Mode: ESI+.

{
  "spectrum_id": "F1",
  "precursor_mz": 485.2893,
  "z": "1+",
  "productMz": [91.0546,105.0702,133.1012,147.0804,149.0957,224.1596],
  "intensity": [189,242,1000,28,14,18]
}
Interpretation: Likely CCCc1ccc(C2OC(C(O)CO)C3OC(c4ccc(CCC)cc4)OC(CCC)C3O2)cc1 (C29H40O6, [M+H]+). Class: Benzene and substituted derivatives. Confidence 0.87. Retention time: 5.9 min.
Candidates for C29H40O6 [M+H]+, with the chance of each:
- CCCc1ccc(C2OC(C(O)CO)C3OC(c4ccc(CCC)cc4)OC(CCC)C3O2)cc1 0.87
- something else 0.13
Peak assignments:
- 91.0546 C7H7+ benzyl/tropylium
- 105.0702 C8H9+
- 133.1012 C10H13+

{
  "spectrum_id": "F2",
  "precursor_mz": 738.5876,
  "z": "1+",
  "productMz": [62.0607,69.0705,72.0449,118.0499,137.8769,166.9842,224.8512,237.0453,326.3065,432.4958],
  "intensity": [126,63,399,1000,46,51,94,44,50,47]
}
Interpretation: Formula candidates: C43H80NO8+ 0.57. Top candidate: [M+H]+ of C43H79NO8. If C43H80NO8+: fragments: 326.3065 C20H40NO2+, 118.0499 C4H8NO3+, 72.0449 C3H6NO+, 69.0705 C5H9+, 62.0607 C2H8NO+. Retention time: 6.0 min.

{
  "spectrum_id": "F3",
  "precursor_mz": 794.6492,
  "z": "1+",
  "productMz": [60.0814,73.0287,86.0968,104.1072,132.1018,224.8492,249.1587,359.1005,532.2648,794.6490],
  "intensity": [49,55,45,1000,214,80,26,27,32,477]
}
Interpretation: Ion formula probably C47H88NO8+. Confidence 0.67. Retention time: 6.0 min.
Peak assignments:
- 60.0814 C3H10N+
- 73.0287 C3H5O2+
- 86.0968 C5H12N+
- 104.1072 C5H14NO+
- 132.1018 C6H14NO2+
- 794.6490 precursor

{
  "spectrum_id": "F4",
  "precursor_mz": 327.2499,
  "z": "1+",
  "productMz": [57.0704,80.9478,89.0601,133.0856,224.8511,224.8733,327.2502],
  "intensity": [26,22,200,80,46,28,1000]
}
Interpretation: [M+Na]+ of C17H36O4; a weak lead is 2-[2-(2-undecoxyethoxy)ethoxy]ethanol, CCCCCCCCCCCOCCOCCOCCO or something close to it. Class: Organooxygen compounds. Another ion of the same compound would help confirm this. Confidence 0.56. Retention time: 6.0 min.
Peak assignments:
- 57.0704 C4H9+
- 327.2502 precursor

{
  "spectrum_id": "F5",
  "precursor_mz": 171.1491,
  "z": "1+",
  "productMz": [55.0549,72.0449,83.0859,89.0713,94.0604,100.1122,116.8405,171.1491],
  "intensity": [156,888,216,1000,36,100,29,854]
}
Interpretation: Likely formula C9H18N2O ([M+H]+, ion C9H19N2O+). Confidence 0.90. Retention time: 6.1 min.
Candidates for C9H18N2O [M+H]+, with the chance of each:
- 3-Cyclohexyl-1,1-dimethylurea, CN(C)C(=O)NC1CCCCC1 0.28
- something else 0.72
Peak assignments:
- 55.0549 C4H7+
- 72.0449 C3H6NO+ (C6H13N lost)
- 83.0859 C6H11+ (C3H8N2O lost)
- 89.0713 C3H9N2O+ (C6H10 lost)
- 100.1122 C6H14N+ (C3H5NO lost)
- 171.1491 precursor

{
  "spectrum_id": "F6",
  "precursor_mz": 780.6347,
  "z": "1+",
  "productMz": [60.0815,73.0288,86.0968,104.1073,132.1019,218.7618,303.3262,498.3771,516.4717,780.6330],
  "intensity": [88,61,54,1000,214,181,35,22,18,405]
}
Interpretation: Likely formula C46H86NO8 ([M]+, ion C46H86NO8+). Class: Glycerolipids. Confidence 0.89. Retention time: 6.1 min.
Peak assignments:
- 60.0815 C3H10N+
- 73.0288 C3H5O2+
- 86.0968 C5H12N+
- 104.1073 C5H14NO+
- 132.1019 C6H14NO2+
- 780.6330 precursor

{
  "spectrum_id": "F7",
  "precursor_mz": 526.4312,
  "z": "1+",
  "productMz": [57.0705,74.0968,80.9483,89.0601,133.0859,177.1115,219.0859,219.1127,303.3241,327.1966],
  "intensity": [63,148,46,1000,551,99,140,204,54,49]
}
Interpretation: Ion formula probably C27H60NO8+. Class: Organooxygen compounds. Confidence 0.62. Retention time: 6.1 min.
Candidates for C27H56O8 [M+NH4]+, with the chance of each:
- CCCCCCCCCCCCCOCCOCCOCCOCCOCCOCCOCCO 0.24
- CC(C)CCCCCCCCCCOCCOCCOCCOCCOCCOCCOCCO 0.03
- CCCCCCCCCCCC(C)OCCOCCOCCOCCOCCOCCOCCO (in silico) 0.03
- something else 0.70
Peak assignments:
- 57.0705 C4H9+
- 219.0859 C9H15O6+

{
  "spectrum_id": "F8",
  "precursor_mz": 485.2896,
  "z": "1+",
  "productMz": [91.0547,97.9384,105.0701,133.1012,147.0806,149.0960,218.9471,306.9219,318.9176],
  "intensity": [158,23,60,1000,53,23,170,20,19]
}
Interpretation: Likely CCCc1ccc(C2OC(C(O)CO)C3OC(c4ccc(CCC)cc4)OC(CCC)C3O2)cc1 (C29H40O6, [M+H]+). Class: Benzene and substituted derivatives. Confidence 0.85. Retention time: 6.1 min.
Candidates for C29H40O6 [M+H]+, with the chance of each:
- CCCc1ccc(C2OC(C(O)CO)C3OC(c4ccc(CCC)cc4)OC(CCC)C3O2)cc1 0.85
- something else 0.15
Peak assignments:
- 91.0547 C7H7+ benzyl/tropylium
- 105.0701 C8H9+
- 133.1012 C10H13+
- 147.0806 C10H11O+

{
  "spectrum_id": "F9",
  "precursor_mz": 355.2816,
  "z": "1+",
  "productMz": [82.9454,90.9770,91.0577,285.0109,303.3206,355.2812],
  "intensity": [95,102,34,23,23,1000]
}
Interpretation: Composition C19H40NaO4+; not identified further. Another ion of the same compound would help confirm this. Retention time: 6.2 min.

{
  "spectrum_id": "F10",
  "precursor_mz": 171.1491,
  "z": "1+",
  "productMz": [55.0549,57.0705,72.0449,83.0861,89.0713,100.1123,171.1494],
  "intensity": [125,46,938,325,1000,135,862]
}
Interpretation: Likely formula C9H18N2O ([M+H]+, ion C9H19N2O+). Confidence 0.90. Retention time: 6.2 min.
Candidates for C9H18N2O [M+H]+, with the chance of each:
- 3-Cyclohexyl-1,1-dimethylurea, CN(C)C(=O)NC1CCCCC1 0.28
- something else 0.72
Peak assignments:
- 55.0549 C4H7+
- 57.0705 C4H9+
- 72.0449 C3H6NO+ (C6H13N lost)
- 83.0861 C6H11+ (C3H8N2O lost)
- 89.0713 C3H9N2O+ (C6H10 lost)
- 100.1123 C6H14N+ (C3H5NO lost)
- 171.1494 precursor

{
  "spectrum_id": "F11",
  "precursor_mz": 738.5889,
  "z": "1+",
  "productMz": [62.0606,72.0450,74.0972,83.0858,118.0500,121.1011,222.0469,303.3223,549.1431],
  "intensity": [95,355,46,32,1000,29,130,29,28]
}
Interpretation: Formula candidates: C43H80NO8+ 0.36. Low-mass fragments fit 118.0500 C4H8NO3+, 72.0450 C3H6NO+, 62.0606 C2H8NO+. Retention time: 6.2 min.

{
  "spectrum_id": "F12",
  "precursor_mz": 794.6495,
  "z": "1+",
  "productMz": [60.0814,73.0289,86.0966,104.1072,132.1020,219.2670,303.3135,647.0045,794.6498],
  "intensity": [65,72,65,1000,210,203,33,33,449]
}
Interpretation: Ion formula probably C47H88NO8+. Confidence 0.67. Retention time: 6.2 min.
Peak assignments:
- 60.0814 C3H10N+
- 73.0289 C3H5O2+
- 86.0966 C5H12N+
- 104.1072 C5H14NO+
- 132.1020 C6H14NO2+
- 794.6498 precursor

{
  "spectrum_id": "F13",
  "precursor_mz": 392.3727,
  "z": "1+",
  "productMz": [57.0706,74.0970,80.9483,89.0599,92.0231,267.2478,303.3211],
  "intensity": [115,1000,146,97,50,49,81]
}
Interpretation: Ion formula probably C22H50NO4+. Class: Organooxygen compounds. A better scan would help confirm this. Confidence 0.87. Retention time: 6.2 min.
Peak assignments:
- 57.0706 C4H9+

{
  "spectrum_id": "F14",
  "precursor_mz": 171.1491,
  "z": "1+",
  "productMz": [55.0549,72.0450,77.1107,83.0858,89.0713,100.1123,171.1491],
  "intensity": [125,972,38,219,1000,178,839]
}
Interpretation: Likely formula C9H18N2O ([M+H]+, ion C9H19N2O+). Confidence 0.90. Retention time: 6.3 min.
Candidates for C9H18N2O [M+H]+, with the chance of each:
- 3-Cyclohexyl-1,1-dimethylurea, CN(C)C(=O)NC1CCCCC1 0.28
- something else 0.72
Peak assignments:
- 55.0549 C4H7+
- 72.0450 C3H6NO+ (C6H13N lost)
- 83.0858 C6H11+ (C3H8N2O lost)
- 89.0713 C3H9N2O+ (C6H10 lost)
- 100.1123 C6H14N+ (C3H5NO lost)
- 171.1491 precursor

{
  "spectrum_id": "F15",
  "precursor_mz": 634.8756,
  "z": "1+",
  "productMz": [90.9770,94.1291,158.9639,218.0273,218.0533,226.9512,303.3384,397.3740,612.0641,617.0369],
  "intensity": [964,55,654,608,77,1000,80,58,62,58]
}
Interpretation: Likely inorganic or metal-containing ion. Confidence 0.80. Retention time: 6.3 min.

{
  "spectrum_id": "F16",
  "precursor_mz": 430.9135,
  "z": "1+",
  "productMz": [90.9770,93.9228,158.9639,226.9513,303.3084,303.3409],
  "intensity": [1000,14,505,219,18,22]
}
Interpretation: Likely salt cluster ion: C6H6O12Na7+. Confidence 0.84. Retention time: 6.3 min.

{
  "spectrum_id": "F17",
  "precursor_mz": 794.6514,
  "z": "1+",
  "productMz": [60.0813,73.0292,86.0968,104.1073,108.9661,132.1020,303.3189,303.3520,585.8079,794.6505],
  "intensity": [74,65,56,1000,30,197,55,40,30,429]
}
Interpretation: Ion formula probably C47H88NO8+. Confidence 0.67. Retention time: 6.3 min.
Peak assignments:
- 60.0813 C3H10N+
- 73.0292 C3H5O2+
- 86.0968 C5H12N+
- 104.1073 C5H14NO+
- 132.1020 C6H14NO2+
- 794.6505 precursor

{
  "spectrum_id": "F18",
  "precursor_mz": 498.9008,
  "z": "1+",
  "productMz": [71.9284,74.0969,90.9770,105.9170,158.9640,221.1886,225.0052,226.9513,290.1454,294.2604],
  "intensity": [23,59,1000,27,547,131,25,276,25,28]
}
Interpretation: Likely salt cluster ion: C7H3O10F6Na6+. Confidence 0.96. Retention time: 6.3 min.

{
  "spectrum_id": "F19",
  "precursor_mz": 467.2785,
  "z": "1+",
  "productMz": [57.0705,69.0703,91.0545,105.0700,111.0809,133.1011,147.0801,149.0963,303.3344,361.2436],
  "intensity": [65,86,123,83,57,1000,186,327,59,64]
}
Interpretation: Ion formula probably C29H39O5+. Confidence 0.54. Retention time: 6.4 min.
Candidates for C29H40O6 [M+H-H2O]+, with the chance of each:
- CCCc1ccc(C2OC(C(O)CO)C3OC(c4ccc(CCC)cc4)OC(CCC)C3O2)cc1 0.23
- something else 0.77
Peak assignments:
- 57.0705 C4H9+
- 69.0703 C5H9+
- 91.0545 C7H7+
- 105.0700 C8H9+
- 111.0809 C7H11O+
- 133.1011 C10H13+
- 147.0801 C10H11O+
- 149.0963 C10H13O+

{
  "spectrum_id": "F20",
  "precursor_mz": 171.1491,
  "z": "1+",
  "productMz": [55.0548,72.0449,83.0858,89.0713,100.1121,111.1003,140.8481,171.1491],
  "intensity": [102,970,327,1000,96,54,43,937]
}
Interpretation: Likely formula C9H18N2O ([M+H]+, ion C9H19N2O+). Confidence 0.90. Retention time: 6.4 min.
Candidates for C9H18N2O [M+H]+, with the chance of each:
- 3-Cyclohexyl-1,1-dimethylurea, CN(C)C(=O)NC1CCCCC1 0.28
- something else 0.72
Peak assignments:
- 55.0548 C4H7+
- 72.0449 C3H6NO+ (C6H13N lost)
- 83.0858 C6H11+ (C3H8N2O lost)
- 89.0713 C3H9N2O+ (C6H10 lost)
- 100.1121 C6H14N+ (C3H5NO lost)
- 171.1491 precursor

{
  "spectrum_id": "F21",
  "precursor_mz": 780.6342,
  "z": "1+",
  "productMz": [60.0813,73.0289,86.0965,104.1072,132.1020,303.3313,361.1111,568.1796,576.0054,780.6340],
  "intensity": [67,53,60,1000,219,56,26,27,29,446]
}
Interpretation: Likely formula C46H86NO8 ([M]+, ion C46H86NO8+). Class: Glycerolipids. Confidence 0.90. Retention time: 6.4 min.
Peak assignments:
- 60.0813 C3H10N+
- 73.0289 C3H5O2+
- 86.0965 C5H12N+
- 104.1072 C5H14NO+
- 132.1020 C6H14NO2+
- 780.6340 precursor

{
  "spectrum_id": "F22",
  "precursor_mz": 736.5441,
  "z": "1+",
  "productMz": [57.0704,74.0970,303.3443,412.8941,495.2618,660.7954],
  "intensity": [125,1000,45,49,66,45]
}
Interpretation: Formula candidates: C53H70NO+ 0.09. Low-mass fragments fit 74.0970 C4H12N+, 57.0704 C4H9+. Retention time: 6.4 min.

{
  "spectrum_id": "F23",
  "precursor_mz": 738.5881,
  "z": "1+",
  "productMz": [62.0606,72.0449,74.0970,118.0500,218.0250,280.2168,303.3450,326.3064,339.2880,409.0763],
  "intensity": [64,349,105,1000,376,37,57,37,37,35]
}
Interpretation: Low-mass fragments fit 118.0500 C4H8NO3+, 74.0970 C4H12N+, 72.0449 C3H6NO+, 62.0606 C2H8NO+. Retention time: 6.4 min.

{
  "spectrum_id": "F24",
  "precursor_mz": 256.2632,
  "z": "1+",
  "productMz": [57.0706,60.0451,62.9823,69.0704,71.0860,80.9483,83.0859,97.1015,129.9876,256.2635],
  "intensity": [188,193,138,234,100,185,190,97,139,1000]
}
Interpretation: Likely formula C16H33NO ([M+H]+, ion C16H34NO+). Confidence 0.71. Retention time: 6.4 min.
Peak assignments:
- 57.0706 C4H9+
- 60.0451 C2H6NO+
- 69.0704 C5H9+
- 71.0860 C5H11+
- 83.0859 C6H11+
- 97.1015 C7H13+
- 256.2635 precursor

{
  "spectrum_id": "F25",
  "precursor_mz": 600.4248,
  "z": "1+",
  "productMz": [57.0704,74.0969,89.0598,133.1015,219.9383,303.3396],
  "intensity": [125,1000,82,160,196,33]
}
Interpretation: Formula candidates: C36H58NO6+ 0.59. If C36H58NO6+: main product ions: 133.1015 C10H13+, 74.0969 C4H12N+, 57.0704 C4H9+. Retention time: 6.4 min.

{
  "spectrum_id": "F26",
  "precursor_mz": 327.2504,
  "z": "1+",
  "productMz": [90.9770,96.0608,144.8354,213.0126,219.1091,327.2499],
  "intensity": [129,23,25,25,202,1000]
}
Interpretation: Composition C17H36NaO4+; not identified further. Another ion of the same compound would help confirm this. Retention time: 6.4 min.

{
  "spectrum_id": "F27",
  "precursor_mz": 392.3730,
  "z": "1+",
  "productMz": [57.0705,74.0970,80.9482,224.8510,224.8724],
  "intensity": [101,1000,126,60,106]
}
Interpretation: Ion formula probably C22H50NO4+. Class: Organooxygen compounds. A better scan would help confirm this. Confidence 0.87. Retention time: 6.4 min.
Peak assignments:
- 57.0705 C4H9+

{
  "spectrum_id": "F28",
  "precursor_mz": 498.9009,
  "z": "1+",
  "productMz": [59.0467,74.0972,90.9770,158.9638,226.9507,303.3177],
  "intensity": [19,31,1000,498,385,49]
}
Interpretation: Likely salt cluster ion: C7H3O10F6Na6+. Confidence 0.96. Retention time: 6.4 min.

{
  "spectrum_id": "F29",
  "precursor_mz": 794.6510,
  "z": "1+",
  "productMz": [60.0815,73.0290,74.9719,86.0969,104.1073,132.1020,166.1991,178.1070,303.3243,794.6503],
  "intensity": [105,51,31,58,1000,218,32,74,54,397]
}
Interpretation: Ion formula probably C47H88NO8+. Confidence 0.67. Retention time: 6.4 min.
Peak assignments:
- 60.0815 C3H10N+
- 73.0290 C3H5O2+
- 86.0969 C5H12N+
- 104.1073 C5H14NO+
- 132.1020 C6H14NO2+
- 178.1070 C7H16NO4+
- 794.6503 precursor

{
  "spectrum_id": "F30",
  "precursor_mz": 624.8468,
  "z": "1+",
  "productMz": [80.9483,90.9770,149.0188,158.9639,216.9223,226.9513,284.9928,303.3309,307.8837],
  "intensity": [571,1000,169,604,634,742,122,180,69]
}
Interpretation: Likely inorganic or metal-containing ion. Confidence 0.80. Retention time: 6.4 min.

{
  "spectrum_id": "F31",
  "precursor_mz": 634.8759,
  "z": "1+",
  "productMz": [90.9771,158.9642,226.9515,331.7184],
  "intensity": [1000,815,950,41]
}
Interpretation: Likely inorganic or metal-containing ion. Confidence 0.80. Retention time: 6.4 min.

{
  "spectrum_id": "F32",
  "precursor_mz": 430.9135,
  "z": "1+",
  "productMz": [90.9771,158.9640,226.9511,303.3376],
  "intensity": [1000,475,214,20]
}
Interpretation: Likely salt cluster ion: C6H6O12Na7+. Confidence 0.84. Retention time: 6.5 min.

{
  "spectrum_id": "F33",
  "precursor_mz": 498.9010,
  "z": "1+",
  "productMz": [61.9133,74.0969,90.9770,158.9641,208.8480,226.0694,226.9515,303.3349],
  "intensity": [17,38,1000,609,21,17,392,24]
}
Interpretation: Likely salt cluster ion: C7H3O10F6Na6+. Confidence 0.96. Retention time: 6.5 min.

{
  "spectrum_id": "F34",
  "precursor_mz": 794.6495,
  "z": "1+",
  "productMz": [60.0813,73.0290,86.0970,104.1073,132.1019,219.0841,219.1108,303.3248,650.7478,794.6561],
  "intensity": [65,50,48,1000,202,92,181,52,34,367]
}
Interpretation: Ion formula probably C47H88NO8+. Confidence 0.67. Retention time: 6.5 min.
Peak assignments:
- 60.0813 C3H10N+
- 73.0290 C3H5O2+
- 86.0970 C5H12N+
- 104.1073 C5H14NO+
- 132.1019 C6H14NO2+
- 794.6561 precursor

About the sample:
Organism: Escherichia coli
Mass spectrometer: Q Exactive HF
Preparation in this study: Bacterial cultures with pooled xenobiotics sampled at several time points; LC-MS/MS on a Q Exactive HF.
Method: Q Exactive HF
Time: time point 1
Data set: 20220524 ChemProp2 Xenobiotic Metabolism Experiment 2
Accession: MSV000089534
